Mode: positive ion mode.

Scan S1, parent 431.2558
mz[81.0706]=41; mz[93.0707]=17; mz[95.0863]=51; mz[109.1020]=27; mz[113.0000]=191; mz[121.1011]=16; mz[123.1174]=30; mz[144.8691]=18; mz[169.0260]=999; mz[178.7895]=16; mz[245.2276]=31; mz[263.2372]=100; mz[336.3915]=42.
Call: Formula candidates: C22H40O6P+ (60% of fragment height); C27H36NaO3+ (60% of fragment height). The first would be C22H39O6P as [M+H]+. Under C22H40O6P+: peaks explained: 263.2372 C18H31O+, 169.0260 C4H10O5P+, 113.0000 CH6O4P+, 95.0863 C7H11+, 81.0706 C6H9+. It comes off at 6.9 min.

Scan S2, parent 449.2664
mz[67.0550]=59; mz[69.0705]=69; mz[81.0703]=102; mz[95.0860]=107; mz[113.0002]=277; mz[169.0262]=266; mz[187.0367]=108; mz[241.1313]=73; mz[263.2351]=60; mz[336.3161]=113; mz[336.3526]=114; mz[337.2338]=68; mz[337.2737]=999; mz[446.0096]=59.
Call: Likely formula C22H41O7P ([M+H]+, ion C22H42O7P+). Class: Glycerophospholipids. It comes off at 6.7 min.
Structure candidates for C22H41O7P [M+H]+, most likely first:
- CCCCCC=CCC=CCCCCCCCC(=O)OCC(O)COP(=O)(O)OC 0.46
- CCCCCC=CCC=CCCCCCCCC(=O)OC(CO)COP(=O)(O)OC (in silico) 0.06
- none of these 0.48
Assigned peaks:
- 67.0550 C5H7+
- 69.0705 C5H9+
- 81.0703 C6H9+
- 95.0860 C7H11+
- 113.0002 CH6O4P+
- 169.0262 C4H10O5P+
- 187.0367 C4H12O6P+
- 337.2737 C21H37O3+

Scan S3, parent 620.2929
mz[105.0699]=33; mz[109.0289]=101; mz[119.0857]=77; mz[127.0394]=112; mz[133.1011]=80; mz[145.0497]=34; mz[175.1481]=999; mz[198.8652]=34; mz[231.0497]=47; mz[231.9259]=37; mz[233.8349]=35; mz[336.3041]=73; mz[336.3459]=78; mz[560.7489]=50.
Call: Likely formula C28H42O14 ([M+NH4]+, ion C28H46NO14+). A better scan would help confirm this. It comes off at 5.4 min.
Assigned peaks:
- 109.0289 C6H5O2+
- 119.0857 C9H11+
- 127.0394 C6H7O3+
- 133.1011 C10H13+
- 175.1481 C13H19+
- 231.0497 C9H11O7+

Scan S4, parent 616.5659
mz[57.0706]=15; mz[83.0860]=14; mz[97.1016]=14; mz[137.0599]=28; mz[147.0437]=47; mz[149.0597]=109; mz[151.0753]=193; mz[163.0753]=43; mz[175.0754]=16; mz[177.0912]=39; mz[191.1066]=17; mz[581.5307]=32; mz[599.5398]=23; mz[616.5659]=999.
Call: Mass differences fit NH3 to 599.5398. Low-mass fragments fit 137.0599 C8H9O2+, 97.1016 C7H13+, 83.0860 C6H11+. It comes off at 8.3 min.

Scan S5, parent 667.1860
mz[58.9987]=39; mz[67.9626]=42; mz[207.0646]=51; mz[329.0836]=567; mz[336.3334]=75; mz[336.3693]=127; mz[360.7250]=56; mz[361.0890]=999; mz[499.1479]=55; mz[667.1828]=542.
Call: Best ion formula, uncertain: C28H36NaO17+. A better scan would help confirm this. It comes off at 5.2 min.
Assigned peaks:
- 207.0646 C11H11O4+
- 329.0836 C12H18NaO9+
- 361.0890 C16H18NaO8+
- 667.1828 precursor

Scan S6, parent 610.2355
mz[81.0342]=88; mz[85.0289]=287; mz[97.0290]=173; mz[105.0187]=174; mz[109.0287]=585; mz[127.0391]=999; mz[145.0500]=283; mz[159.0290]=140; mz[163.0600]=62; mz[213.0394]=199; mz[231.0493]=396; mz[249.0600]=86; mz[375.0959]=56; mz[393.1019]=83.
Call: Low-mass fragments fit 159.0290 C6H7O5+, 145.0500 C6H9O4+, 127.0391 C6H7O3+, 109.0287 C6H5O2+, 105.0187 C3H5O4+, 97.0290 C5H5O2+, 85.0289 C4H5O2+. It comes off at 5.3 min.

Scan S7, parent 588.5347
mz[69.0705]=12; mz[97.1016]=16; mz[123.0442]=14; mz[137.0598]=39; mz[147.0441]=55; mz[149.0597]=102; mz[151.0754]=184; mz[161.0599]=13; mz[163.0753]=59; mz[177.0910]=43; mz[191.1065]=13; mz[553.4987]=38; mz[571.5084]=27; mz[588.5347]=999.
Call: Best ion formula, uncertain: C38H70NO3+. It comes off at 8.0 min.
Assigned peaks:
- 69.0705 C5H9+
- 97.1016 C7H13+
- 123.0442 C7H7O2+
- 137.0598 C8H9O2+
- 147.0441 C9H7O2+
- 149.0597 C9H9O2+
- 151.0754 C9H11O2+
- 161.0599 C10H9O2+
- 163.0753 C10H11O2+
- 177.0910 C11H13O2+
- 191.1065 C12H15O2+
- 553.4987 C38H65O2+ (loss of H2O + NH3)
- 571.5084 C38H67O3+ (loss of NH3)
- 588.5347 precursor

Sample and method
Sample origin: Aechmea nudicaulis
MS platform: Orbitrap Fusion
Sample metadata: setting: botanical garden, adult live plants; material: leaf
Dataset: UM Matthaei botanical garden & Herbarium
